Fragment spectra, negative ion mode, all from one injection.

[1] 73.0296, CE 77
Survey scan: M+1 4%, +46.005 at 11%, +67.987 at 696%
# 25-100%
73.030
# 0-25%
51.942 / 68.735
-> Ion formula probably C3H5O2-. This scan alone may not settle the call. tR 7.2 min.

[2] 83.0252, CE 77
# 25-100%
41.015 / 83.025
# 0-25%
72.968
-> C3H3N2O-; most likely C3H4N2O as [M-H]-. No structure assigned. This scan alone may not settle the call. tR 7.2 min.
Structure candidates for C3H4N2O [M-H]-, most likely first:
- N-cyanoacetamide, CC(=O)NC#N, p=0.19
- other, p=0.81

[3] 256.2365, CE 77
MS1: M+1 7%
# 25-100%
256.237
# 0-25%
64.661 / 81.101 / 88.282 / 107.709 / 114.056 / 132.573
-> Ion formula probably C16H31O2-. The selected precursor is its M+1 isotope peak. tR 7.3 min.

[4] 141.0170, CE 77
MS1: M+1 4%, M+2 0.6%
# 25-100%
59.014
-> Reads as salt cluster ion (C4H6O4Na-). This scan alone may not settle the call. tR 7.3 min.

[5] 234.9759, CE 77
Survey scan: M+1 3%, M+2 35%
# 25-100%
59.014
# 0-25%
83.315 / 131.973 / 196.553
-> Reads as inorganic or metal-containing ion. This scan alone may not settle the call. tR 7.3 min.

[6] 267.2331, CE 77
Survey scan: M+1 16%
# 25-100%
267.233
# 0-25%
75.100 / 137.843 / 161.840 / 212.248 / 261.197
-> Ion formula probably C17H31O2-. tR 7.3 min.

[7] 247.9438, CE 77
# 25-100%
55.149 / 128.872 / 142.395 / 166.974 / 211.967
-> Reads as inorganic or metal-containing ion. tR 7.3 min.

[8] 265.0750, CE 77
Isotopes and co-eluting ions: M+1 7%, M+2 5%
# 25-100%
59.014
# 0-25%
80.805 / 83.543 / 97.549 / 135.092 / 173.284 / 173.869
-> C10H17O6S-; most likely C10H18O6S as [M-H]-. No structure assigned. This scan alone may not settle the call. tR 7.3 min.
Peak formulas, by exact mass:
- 59.014 C2H3O2-

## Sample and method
Organism: Escherichia coli
Instrument: Thermo Orbitrap Exploris 240
Preparation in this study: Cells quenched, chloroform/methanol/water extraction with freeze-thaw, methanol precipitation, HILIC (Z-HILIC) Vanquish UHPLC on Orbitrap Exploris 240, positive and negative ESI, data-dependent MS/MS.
Strain: clinical isolate
Time: 0 h
Material: bacterial cell pellet
Dose: 4x MIC
Project: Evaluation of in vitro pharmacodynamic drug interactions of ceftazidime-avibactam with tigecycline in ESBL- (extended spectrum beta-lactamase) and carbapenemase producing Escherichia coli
